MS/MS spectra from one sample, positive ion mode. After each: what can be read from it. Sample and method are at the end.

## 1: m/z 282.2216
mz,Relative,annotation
64.9086,68,
94.9158,54,
101.9481,54,
121.0653,55,
134.0967,461,C9H12N+
200.9010,59,
211.1369,64,
282.2221,999,C20H28N+ precursor
Assignment: C20H28N+; most likely C20H27N as [M+H]+. No structure assigned. Confidence 0.82. Observed at 5.6 min.

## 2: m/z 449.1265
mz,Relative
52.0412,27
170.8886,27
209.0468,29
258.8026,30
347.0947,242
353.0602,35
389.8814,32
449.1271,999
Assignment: Tentative formulas, best first: C25H22ClN2O4+ (score 0.14, explains 56%). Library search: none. Observed at 5.6 min.

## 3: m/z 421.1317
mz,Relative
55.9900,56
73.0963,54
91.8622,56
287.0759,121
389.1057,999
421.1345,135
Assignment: Neutral losses: CH4O to 389.1057. Tentative formulas, best first: C15H26NaO12+ (score 0.47, explains 66%). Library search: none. Observed at 5.6 min.

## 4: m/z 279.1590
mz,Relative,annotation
149.0236,999,C8H5O3+
262.9031,43,
275.3043,45,
Assignment: C16H23O4+; most likely C16H22O4 as [M+H]+. No structure assigned. Likely class: Benzene and substituted derivatives. Confidence 0.83. Observed at 5.6 min.
Ranked candidates for C16H22O4 [M+H]+: Dibutyl phthalate, CCCCOC(=O)c1ccccc1C(=O)OCCCC (34%); Diisobutyl phthalate, CC(C)COC(=O)c1ccccc1C(=O)OCC(C)C (7%); Octyl hydrogen phthalate, CCCCCCCCOC(=O)c1ccccc1C(=O)O (5%); not listed (54%)

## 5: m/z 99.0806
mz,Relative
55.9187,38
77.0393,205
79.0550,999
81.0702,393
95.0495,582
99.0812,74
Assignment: C6H11O+; most likely C6H10O as [M+H]+. No structure assigned. Observed at 5.7 min.

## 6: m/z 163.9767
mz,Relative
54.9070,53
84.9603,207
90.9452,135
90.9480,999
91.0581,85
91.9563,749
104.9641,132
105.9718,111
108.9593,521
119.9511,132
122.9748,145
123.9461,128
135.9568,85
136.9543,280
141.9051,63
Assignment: Likely inorganic or metal-containing ion. Confidence 0.80. Observed at 5.7 min.

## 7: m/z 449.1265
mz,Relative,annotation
60.0722,26,
99.8603,29,
147.9818,32,
172.9735,26,
277.7003,27,
287.0758,45,C12H15O8+
347.0954,211,C12H20NaO10+
420.4607,29,
430.0519,28,
449.1273,999,C16H26NaO13+ precursor
Assignment: Tentative composition C16H26NaO13+. Confidence 0.68. Observed at 5.7 min.
Ranked candidates for C16H26O13 [M+Na]+: COC(=O)C1(C)OC2OC(CO)C(OC3OC(CO)C(O)C(O)C3O)C(O)C2O1 (20%); O=C1CC(OC2OC(CO)C(OC3OC(CO)C(O)C(O)C3O)C(O)C2O)CO1 (5%); not listed (75%)

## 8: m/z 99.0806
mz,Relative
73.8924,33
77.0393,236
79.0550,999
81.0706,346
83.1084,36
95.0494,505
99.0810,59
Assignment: C6H11O+; most likely C6H10O as [M+H]+. No structure assigned. Observed at 5.7 min.

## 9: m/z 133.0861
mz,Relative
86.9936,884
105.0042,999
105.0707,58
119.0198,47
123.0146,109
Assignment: Tentative composition C6H13O3+. Some main peaks are unassigned, so the spectrum may be mixed. Observed at 5.8 min.

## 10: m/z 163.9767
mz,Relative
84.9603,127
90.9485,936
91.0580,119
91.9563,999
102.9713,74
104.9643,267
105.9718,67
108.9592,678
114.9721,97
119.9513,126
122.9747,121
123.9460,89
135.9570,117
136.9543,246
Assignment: Likely inorganic or metal-containing ion. Confidence 0.80. Observed at 5.8 min.

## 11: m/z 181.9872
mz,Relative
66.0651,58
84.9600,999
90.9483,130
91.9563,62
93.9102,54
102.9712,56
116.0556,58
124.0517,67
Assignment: Likely inorganic or metal-containing ion. This scan alone may not settle the call. Confidence 0.78. Observed at 5.8 min.

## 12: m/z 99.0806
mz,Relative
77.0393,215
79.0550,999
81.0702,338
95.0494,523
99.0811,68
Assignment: C6H11O+; most likely C6H10O as [M+H]+. No structure assigned. Observed at 5.9 min.

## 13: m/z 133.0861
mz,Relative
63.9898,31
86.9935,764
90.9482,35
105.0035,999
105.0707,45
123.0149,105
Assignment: Tentative composition C6H13O3+. Some main peaks are unassigned, so the spectrum may be mixed. Observed at 5.9 min.

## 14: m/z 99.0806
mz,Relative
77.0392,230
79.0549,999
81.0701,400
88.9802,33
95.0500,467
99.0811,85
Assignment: C6H11O+; most likely C6H10O as [M+H]+. No structure assigned. Observed at 5.9 min.

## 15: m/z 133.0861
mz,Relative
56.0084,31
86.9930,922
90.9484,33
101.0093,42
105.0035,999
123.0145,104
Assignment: Tentative composition C6H13O3+. Some main peaks are unassigned, so the spectrum may be mixed. Observed at 6.0 min.

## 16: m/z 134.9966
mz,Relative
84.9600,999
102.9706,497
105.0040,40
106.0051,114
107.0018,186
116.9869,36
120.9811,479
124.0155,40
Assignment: Likely metal adduct ion. Confidence 0.83. Observed at 6.0 min.

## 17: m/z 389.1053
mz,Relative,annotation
62.0894,63,
64.0759,62,
89.0584,63,
166.8510,64,
185.0433,78,
188.7859,61,
222.8014,57,
264.9944,66,
287.0742,587,C10H16NaO8+
322.8951,60,
377.7989,70,
389.1060,999,C14H22NaO11+ precursor
Assignment: Tentative composition C14H22NaO11+. This scan alone may not settle the call. Confidence 0.76. Observed at 6.0 min.

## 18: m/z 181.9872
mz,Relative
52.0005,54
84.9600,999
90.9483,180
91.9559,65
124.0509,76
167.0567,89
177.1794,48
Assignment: Likely inorganic or metal-containing ion. Confidence 0.80. Observed at 6.0 min.

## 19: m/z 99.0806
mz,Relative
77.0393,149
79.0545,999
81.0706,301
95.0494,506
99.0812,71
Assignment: C6H11O+; most likely C6H10O as [M+H]+. No structure assigned. Observed at 6.0 min.

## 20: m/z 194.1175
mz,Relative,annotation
83.9145,100,
84.9603,106,
107.0500,210,C7H7O+
120.8903,105,
135.0443,999,C8H7O2+
Assignment: Ion formula C11H16NO2+; adduct and structure open. This scan alone may not settle the call. Confidence 0.96. Observed at 6.0 min.

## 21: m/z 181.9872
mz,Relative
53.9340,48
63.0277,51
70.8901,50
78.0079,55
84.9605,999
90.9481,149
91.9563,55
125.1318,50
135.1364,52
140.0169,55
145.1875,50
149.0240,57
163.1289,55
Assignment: Likely inorganic or metal-containing ion. Confidence 0.80. Observed at 6.0 min.

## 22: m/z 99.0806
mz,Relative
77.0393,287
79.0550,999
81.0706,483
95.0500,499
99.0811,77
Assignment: C6H11O+; most likely C6H10O as [M+H]+. No structure assigned. Observed at 6.1 min.

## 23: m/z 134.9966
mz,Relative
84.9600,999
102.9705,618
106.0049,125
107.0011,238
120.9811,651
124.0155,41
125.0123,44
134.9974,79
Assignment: Likely inorganic or metal-containing ion. Confidence 0.80. Observed at 6.1 min.

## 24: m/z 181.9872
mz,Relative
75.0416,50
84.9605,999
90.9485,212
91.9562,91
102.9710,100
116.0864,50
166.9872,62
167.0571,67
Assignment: Likely inorganic or metal-containing ion. Confidence 0.80. Observed at 6.1 min.

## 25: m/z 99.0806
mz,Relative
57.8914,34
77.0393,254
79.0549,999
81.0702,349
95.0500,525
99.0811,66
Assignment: C6H11O+; most likely C6H10O as [M+H]+. No structure assigned. Observed at 6.1 min.

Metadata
Instrument: Thermo Fusion
Run type: standard
Material: metabolite standards
Title: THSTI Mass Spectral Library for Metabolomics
Keywords: metabolomics, standards
Repository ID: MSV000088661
